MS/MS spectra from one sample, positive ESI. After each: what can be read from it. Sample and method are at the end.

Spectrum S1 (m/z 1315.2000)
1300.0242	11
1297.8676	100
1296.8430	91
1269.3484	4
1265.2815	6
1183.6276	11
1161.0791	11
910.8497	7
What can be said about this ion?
Composition C90H156NO4+; not identified further. Another ion of the same compound would help confirm this. Some main peaks are unassigned, so the spectrum may be mixed. It comes off at 28.3 min.

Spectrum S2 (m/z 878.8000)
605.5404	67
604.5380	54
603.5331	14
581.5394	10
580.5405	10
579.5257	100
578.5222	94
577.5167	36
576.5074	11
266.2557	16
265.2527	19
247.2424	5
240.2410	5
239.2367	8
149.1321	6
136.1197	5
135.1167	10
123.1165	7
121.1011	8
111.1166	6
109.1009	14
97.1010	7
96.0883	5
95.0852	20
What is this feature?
By mass alone: 149.1321 C11H17+, 135.1167 C10H15+, 123.1165 C9H15+, 121.1011 C9H13+, 111.1166 C8H15+, 109.1009 C8H13+, 97.1010 C7H13+, 95.0852 C7H11+. It comes off at 28.2 min.

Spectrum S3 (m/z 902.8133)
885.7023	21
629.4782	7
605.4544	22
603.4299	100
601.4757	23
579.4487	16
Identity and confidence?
Composition C57H108NO6+; not identified further. This scan alone may not settle the call. Some main peaks are unassigned, so the spectrum may be mixed. It comes off at 28.4 min.

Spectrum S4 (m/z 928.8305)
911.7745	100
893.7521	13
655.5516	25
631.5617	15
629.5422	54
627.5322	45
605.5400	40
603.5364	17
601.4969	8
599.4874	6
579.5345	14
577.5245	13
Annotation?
Composition C59H110NO6+; not identified further. It comes off at 28.3 min.

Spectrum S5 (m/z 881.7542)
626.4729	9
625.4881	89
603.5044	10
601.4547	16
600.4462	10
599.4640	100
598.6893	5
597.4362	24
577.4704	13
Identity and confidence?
Best ion formula, uncertain: C55H102NaO6+. This scan alone may not settle the call. It comes off at 28.3 min.

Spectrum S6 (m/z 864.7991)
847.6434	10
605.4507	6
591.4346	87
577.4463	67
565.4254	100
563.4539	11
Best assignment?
Best ion formula, uncertain: C54H106NO6+. This scan alone may not settle the call. Some main peaks are unassigned, so the spectrum may be mixed. It comes off at 28.3 min.

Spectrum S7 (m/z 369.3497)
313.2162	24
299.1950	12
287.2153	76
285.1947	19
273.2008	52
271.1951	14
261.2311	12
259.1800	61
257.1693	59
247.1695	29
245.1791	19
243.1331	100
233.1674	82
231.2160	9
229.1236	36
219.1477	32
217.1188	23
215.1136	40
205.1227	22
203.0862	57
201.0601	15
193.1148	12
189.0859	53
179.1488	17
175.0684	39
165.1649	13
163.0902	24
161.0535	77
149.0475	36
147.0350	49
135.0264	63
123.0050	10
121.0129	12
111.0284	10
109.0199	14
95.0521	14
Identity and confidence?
Composition C27H45+; not identified further. This scan alone may not settle the call. Some main peaks are unassigned, so the spectrum may be mixed. It comes off at 28.2 min.

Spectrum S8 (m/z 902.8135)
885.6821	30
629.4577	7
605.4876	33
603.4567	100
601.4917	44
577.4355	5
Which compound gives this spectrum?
Best ion formula, uncertain: C57H108NO6+. This scan alone may not settle the call. Some main peaks are unassigned, so the spectrum may be mixed. It comes off at 28.2 min.

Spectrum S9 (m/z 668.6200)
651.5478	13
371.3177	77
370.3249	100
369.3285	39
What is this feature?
Best ion formula, uncertain: C41H82NO5+. This scan alone may not settle the call. Some main peaks are unassigned, so the spectrum may be mixed. It comes off at 28.3 min.

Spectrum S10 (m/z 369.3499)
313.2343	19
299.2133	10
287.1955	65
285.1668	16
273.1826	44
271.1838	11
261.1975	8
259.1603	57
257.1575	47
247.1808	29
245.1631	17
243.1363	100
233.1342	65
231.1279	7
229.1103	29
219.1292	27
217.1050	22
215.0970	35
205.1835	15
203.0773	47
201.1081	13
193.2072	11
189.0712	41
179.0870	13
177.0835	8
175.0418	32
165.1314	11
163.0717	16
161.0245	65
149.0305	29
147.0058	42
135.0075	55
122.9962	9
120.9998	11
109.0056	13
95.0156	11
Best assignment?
Composition C27H45+; not identified further. This scan alone may not settle the call. Some main peaks are unassigned, so the spectrum may be mixed. It comes off at 28.4 min.

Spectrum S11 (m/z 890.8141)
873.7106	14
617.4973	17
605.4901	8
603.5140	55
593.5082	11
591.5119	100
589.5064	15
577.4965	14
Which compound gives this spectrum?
Composition C56H108NO6+; not identified further. Some main peaks are unassigned, so the spectrum may be mixed. It comes off at 28.4 min.

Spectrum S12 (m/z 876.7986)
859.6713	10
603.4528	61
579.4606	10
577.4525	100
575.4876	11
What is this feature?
Best ion formula, uncertain: C55H106NO6+. This scan alone may not settle the call. Some main peaks are unassigned, so the spectrum may be mixed. It comes off at 28.2 min.

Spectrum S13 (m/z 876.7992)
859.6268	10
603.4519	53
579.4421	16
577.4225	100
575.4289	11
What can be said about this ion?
Composition C55H106NO6+; not identified further. This scan alone may not settle the call. Some main peaks are unassigned, so the spectrum may be mixed. It comes off at 28.3 min.

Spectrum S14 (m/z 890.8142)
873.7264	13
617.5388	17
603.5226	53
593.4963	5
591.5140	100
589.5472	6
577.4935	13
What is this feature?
Best ion formula, uncertain: C56H108NO6+. This scan alone may not settle the call. Some main peaks are unassigned, so the spectrum may be mixed. It comes off at 28.2 min.

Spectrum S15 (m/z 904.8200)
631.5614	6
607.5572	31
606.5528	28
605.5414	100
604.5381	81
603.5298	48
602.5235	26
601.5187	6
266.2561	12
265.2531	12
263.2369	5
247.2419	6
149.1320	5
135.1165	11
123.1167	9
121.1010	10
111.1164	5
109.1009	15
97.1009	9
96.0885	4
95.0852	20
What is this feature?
Composition C57H108NO6+; not identified further. What was isolated is the M+2 isotope of that ion. It comes off at 28.2 min.

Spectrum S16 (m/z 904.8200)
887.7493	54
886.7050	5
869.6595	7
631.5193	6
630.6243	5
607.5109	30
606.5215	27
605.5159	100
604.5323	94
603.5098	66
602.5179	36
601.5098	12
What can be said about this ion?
Best ion formula, uncertain: C57H108NO6+. What was isolated is the M+2 isotope of that ion. It comes off at 28.2 min.

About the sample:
MS platform: LTQ Velos ETD
Preparation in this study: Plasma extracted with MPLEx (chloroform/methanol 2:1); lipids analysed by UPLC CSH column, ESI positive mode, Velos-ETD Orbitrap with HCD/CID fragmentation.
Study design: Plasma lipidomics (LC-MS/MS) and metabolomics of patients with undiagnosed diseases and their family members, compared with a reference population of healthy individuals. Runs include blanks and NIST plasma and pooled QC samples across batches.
Method: LC-MS/MS lipidomics, positive mode
Run type: pooled QC
Title: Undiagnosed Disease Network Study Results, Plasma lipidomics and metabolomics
